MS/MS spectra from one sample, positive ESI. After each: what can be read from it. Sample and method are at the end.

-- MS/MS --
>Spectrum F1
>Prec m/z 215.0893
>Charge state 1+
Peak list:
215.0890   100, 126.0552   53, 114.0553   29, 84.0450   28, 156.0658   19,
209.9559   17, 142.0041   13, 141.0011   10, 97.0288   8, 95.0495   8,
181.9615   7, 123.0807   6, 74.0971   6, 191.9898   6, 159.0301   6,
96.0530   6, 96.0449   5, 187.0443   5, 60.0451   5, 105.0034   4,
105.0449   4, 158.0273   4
Low-mass fragments fit 156.0658 C7H10NO3+, 105.0449 C6H5N2+, 96.0449 C5H6NO+, 84.0450 C4H6NO+, 60.0451 C2H6NO+. Often a marker: 84.0450 (glutamate or glutamine fragment); isomers are possible. Formula: undetermined. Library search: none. RT = 58 s

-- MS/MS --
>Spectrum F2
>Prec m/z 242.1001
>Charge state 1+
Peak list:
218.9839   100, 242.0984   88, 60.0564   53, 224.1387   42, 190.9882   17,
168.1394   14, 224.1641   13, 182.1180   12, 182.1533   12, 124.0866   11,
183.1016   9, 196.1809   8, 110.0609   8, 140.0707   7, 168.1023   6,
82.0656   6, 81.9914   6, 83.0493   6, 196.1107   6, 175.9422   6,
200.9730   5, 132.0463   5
Best ion formula, uncertain: C9H17NNaO5+. This ion alone may not settle the call. RT = 59 s

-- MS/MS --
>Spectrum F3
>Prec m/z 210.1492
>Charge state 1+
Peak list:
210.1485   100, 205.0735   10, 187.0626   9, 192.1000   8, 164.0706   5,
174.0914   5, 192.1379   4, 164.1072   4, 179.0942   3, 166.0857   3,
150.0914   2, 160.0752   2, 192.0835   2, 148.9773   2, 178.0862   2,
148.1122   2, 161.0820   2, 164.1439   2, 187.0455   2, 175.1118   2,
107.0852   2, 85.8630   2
Best ion formula, uncertain: C12H20NO2+. This scan alone may not settle the call. RT = 59 s

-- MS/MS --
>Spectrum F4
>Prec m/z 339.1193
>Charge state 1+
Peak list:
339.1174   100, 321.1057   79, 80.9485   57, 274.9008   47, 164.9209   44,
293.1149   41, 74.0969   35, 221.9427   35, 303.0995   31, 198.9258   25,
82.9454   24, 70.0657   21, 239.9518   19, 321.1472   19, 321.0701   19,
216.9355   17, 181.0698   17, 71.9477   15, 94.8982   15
Best ion formula, uncertain: C15H19N2O7+. This scan alone may not settle the call. RT = 60 s

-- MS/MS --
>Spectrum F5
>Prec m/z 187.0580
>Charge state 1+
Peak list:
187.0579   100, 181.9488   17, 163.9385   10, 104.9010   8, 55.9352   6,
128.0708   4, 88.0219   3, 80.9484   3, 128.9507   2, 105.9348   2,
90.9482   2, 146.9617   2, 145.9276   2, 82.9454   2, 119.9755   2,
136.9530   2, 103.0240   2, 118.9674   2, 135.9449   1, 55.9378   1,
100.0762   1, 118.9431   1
Best ion formula, uncertain: C6H12NaO5+. This spectrum alone may not be enough to confirm it. RT = 60 s

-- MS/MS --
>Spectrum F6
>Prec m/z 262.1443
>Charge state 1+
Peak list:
262.1444   100 "precursor", 244.1346   4 "C15H18NO2+ loss of H2O", 220.2610   3, 216.1024   2 "C13H14NO2+ loss of C2H6O", 114.0916   2 "C6H12NO+",
192.1014   2, 74.0973   2 "C4H12N+", 202.1228   2 "C13H16NO+ loss of C2H4O2", 244.0988   2, 64.0166   1,
146.0961   1 "C10H12N+", 164.9208   1, 187.8368   1, 226.1238   1 "C15H16NO+ loss of 2 H2O", 216.1389   1 "C14H18NO+ loss of CH2O2",
218.1183   1 "C13H16NO2+ loss of C2H4O", 94.0657   1 "C6H8N+", 99.0454   1, 98.0603   1 "C5H8NO+", 95.0494   1 "C6H7O+",
184.1138   1, 70.0658   1 "C4H8N+"
Best ion formula, uncertain: C15H20NO3+. Estimated probability 0.81. RT = 60 s

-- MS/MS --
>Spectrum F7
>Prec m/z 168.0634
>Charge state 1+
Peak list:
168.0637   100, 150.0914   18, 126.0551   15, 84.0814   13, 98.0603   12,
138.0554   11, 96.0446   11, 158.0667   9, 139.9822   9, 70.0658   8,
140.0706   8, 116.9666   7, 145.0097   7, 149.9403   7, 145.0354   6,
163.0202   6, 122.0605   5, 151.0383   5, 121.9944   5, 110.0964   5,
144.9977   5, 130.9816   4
Precursor loses NH3 to 151.0383. Low-mass fragments fit 126.0551 C6H8NO2+, 98.0603 C5H8NO+, 96.0446 C5H6NO+, 84.0814 C5H10N+, 70.0658 C4H8N+. Often a marker: 84.0814 (lysine or pipecolate immonium), 70.0658 (proline immonium); isomers are possible. Formula: undetermined. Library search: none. RT = 61 s

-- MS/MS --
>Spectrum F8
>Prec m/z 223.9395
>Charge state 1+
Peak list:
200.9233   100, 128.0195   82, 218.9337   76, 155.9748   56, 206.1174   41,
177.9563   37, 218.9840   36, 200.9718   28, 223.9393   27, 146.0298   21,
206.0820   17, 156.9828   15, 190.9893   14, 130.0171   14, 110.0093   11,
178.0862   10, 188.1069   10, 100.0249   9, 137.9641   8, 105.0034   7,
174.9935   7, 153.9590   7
Formula: undetermined. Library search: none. RT = 61 s

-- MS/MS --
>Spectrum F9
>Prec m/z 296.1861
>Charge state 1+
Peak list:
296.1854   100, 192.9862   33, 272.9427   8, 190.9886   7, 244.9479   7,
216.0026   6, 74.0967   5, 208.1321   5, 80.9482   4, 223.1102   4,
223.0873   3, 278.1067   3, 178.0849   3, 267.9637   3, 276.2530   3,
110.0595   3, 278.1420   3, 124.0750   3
Best ion formula, uncertain: C16H26NO4+. This scan alone may not settle the call. RT = 61 s

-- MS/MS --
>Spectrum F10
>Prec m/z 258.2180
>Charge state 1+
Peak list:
128.1072   100 "C7H14NO+", 258.2177   58 "precursor", 145.1336   56 "C7H17N2O+", 114.0917   43 "C6H12NO+", 241.1911   36 "C13H25N2O2+ loss of NH3",
211.9535   26, 96.0813   6 "C6H10N+", 142.0857   5, 227.1758   5 "C12H23N2O2+ loss of CH5N", 71.0860   5 "C5H11+",
69.0705   5 "C5H9+", 58.0294   5 "C2H4NO+", 210.9514   5, 100.1124   4, 240.2071   4,
128.0199   4
[M+H]+ of C13H27N3O2; best candidate, uncertain: 6-amino-N-[6-(methylamino)-6-oxohexyl]hexanamide, CNC(=O)CCCCCNC(=O)CCCCCN. Estimated probability 0.57. RT = 62 s.
Structure candidates for C13H27N3O2 [M+H]+, most likely first: 6-amino-N-[6-(methylamino)-6-oxohexyl]hexanamide, CNC(=O)CCCCCNC(=O)CCCCCN, p=0.57 | something else, p=0.43

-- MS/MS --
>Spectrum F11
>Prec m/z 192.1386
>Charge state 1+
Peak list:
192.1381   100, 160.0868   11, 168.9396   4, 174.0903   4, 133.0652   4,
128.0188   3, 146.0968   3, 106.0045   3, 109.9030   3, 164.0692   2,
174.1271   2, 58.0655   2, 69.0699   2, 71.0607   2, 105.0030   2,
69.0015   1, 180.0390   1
Best ion formula, uncertain: C12H18NO+. RT = 63 s

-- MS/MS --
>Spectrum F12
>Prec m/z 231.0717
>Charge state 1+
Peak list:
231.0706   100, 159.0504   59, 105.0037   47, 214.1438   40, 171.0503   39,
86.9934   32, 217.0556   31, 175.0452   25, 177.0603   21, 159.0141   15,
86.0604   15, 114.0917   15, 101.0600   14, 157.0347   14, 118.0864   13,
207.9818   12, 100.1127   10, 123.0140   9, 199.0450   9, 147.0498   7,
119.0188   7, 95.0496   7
Precursor loses CH4O to 199.0450, C2H4O2 to 171.0503. Formula: undetermined. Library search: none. RT = 65 s

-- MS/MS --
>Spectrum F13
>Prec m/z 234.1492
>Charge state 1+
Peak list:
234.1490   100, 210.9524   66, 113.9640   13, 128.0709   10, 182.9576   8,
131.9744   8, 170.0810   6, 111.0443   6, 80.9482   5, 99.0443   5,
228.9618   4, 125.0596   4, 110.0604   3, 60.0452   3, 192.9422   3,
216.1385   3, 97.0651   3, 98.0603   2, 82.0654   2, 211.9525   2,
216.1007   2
Best ion formula, uncertain: C14H20NO2+. This scan alone may not settle the call. RT = 66 s

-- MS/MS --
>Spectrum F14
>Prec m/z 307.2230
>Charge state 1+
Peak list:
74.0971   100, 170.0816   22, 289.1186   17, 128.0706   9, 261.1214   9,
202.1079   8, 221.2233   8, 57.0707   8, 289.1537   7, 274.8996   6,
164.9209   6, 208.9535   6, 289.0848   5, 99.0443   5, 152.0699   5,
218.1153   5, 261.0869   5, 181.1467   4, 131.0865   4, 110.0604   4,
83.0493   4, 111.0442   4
Low-mass fragments fit 99.0443 C5H7O2+, 74.0971 C4H12N+. Formula: undetermined. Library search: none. RT = 66 s

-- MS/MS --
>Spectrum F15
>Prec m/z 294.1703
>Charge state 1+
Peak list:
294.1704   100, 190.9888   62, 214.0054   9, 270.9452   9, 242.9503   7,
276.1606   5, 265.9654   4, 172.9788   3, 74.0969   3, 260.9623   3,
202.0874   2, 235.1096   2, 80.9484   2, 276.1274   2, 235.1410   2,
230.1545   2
The ion is C16H24NO4+. This scan alone may not settle the call. RT = 67 s

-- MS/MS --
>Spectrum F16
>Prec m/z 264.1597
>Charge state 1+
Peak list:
264.1595   100 "precursor", 196.0974   11 "C10H14NO3+ loss of C5H8", 246.1127   8, 144.0655   7 "C6H10NO3+", 218.1181   4 "C13H16NO2+ loss of C2H6O",
111.0444   3 "C6H7O2+", 218.0813   3, 236.0924   3, 190.0869   3 "C11H12NO2+ loss of C4H10O", 246.1524   3,
200.1067   2 "C13H14NO+ loss of C2H8O2", 204.1026   2 "C12H14NO2+ loss of C3H8O", 176.1068   2 "C11H14NO+ loss of C4H8O2", 202.1227   2 "C13H16NO+ loss of C2H6O2", 84.0447   2 "C4H6NO+",
104.0709   2 "C4H10NO2+", 181.1473   2, 66.0383   1, 240.9023   1, 99.0445   1 "C5H7O2+",
126.0558   1 "C6H8NO2+", 124.0226   1
Best ion formula, uncertain: C15H22NO3+. Estimated probability 0.80. RT = 68 s

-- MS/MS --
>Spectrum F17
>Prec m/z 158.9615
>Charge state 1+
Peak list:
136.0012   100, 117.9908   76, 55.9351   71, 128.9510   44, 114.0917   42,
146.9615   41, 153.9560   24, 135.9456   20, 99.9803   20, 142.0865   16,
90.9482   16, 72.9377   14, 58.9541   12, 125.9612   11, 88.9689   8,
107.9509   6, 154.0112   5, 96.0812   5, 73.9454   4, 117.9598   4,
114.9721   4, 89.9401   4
Likely inorganic or metal-containing ion. Estimated probability 0.80. RT = 68 s

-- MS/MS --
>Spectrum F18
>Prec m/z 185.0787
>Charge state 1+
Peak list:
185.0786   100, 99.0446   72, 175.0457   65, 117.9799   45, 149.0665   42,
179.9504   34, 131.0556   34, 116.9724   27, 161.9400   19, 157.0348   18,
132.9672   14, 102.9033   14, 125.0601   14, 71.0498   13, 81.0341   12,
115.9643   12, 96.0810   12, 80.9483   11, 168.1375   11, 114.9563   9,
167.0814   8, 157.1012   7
Low-mass fragments fit 71.0498 C4H7O+. Formula: undetermined. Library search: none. RT = 69 s

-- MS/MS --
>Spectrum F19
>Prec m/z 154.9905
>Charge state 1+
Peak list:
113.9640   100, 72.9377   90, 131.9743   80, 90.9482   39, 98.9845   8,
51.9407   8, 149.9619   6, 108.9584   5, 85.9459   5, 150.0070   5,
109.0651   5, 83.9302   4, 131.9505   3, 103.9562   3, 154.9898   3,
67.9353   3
Likely inorganic or metal-containing ion. Estimated probability 0.80. RT = 70 s

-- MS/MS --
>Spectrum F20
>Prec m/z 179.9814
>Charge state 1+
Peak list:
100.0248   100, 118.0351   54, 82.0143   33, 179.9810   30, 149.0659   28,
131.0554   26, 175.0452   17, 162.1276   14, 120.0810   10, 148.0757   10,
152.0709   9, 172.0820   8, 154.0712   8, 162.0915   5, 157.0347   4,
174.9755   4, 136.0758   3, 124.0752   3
Precursor loses SO3 to 100.0248. Formula: undetermined. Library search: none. RT = 70 s

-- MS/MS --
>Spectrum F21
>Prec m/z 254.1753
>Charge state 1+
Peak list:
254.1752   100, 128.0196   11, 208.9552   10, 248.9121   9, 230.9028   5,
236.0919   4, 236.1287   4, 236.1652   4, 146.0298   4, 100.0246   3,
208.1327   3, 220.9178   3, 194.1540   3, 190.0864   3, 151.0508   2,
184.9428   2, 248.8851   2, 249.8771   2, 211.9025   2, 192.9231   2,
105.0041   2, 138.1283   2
The ion is C14H24NO3+. This scan alone may not settle the call. RT = 71 s

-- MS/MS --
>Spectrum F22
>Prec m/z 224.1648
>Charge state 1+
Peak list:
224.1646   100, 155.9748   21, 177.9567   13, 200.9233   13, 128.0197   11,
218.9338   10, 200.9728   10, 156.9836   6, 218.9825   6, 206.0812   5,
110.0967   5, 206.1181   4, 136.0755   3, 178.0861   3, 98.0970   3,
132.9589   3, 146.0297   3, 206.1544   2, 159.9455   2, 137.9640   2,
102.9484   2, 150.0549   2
Best ion formula, uncertain: C13H22NO2+. This scan alone may not settle the call. RT = 72 s

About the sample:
Source given for the study: environmental samples
Mass spectrometer: Q Exactive
Method: LC-MS/MS positive mode, Q Exactive
Setting: shipboard incubation experiment
Material: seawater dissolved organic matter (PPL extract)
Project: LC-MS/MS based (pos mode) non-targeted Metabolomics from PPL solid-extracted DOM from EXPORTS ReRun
